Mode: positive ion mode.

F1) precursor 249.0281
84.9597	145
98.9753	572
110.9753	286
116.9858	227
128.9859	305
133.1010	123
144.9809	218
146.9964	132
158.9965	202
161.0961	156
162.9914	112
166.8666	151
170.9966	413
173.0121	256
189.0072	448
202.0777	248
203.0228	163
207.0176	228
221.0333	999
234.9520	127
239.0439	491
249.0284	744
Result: Probably not a sample metabolite as such: calcium adduct ion, CaC7H13O7+. Estimated probability 0.84. tR 0.9 min.

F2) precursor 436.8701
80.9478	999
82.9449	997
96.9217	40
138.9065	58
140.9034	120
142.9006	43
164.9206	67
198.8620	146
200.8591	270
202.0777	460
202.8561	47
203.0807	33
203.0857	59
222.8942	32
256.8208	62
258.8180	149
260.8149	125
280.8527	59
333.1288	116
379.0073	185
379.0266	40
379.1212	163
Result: Likely inorganic or metal-containing ion. Estimated probability 0.80. tR 0.7 min.

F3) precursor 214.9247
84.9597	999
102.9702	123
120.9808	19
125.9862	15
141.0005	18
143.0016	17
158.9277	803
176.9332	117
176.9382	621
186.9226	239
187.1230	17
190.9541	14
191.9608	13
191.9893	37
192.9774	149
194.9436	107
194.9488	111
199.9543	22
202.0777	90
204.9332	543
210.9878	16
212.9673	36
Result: Likely inorganic or metal-containing ion. Estimated probability 0.65. tR 0.7 min.

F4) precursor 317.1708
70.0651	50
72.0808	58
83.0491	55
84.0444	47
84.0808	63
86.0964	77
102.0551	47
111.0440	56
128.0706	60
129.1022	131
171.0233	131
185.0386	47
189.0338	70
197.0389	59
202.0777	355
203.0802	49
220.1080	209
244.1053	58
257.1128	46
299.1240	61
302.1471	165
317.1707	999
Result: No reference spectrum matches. No confident formula. Fragments with one fitting formula: 129.1022 C6H13N2O+, 86.0964 C5H12N+, 84.0808 C5H10N+. tR 1.1 min.

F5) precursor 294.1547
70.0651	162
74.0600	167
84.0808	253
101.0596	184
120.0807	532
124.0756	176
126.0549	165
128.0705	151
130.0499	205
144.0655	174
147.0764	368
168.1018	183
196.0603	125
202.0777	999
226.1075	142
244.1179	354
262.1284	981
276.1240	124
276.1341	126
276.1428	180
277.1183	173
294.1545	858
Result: C12H24NO7+; most likely C12H23NO7 as [M+H]+. No structure assigned. Estimated probability 0.93. tR 1.5 min.

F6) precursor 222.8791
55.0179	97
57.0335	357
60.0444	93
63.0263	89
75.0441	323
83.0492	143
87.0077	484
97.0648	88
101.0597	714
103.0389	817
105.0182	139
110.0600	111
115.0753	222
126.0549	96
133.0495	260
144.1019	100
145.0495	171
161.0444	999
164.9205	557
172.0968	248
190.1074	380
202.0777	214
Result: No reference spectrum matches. No confident formula. tR 0.8 min.

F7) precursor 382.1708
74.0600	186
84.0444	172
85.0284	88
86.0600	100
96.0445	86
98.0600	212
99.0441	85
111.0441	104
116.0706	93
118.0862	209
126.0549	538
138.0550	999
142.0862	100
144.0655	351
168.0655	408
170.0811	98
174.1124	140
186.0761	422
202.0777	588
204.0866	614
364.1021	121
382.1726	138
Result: Tentatively alpha-Fucp-(1->3)-GlcpNAcOMe, COC1OC(CO)C(O)C(OC2OC(C)C(O)C(O)C2O)C1NC(C)=O or a related isomer (C15H27NO10, [M+H]+). Likely class: Organooxygen compounds. Estimated probability 0.50. tR 1.6 min.

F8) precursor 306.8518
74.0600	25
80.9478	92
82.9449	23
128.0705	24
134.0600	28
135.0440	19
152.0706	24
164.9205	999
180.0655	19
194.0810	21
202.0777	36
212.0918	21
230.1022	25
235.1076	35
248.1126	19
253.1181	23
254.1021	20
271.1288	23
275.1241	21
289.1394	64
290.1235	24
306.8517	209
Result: Likely inorganic or metal-containing ion. Estimated probability 0.80. tR 0.8 min.

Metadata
Acquired on: Orbitrap Exploris 120
Preparation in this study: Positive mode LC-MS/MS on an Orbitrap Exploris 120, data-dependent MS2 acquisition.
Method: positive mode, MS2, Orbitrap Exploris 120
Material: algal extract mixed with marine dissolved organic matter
Title: DOM Interlab LCMS Study - Lab 19
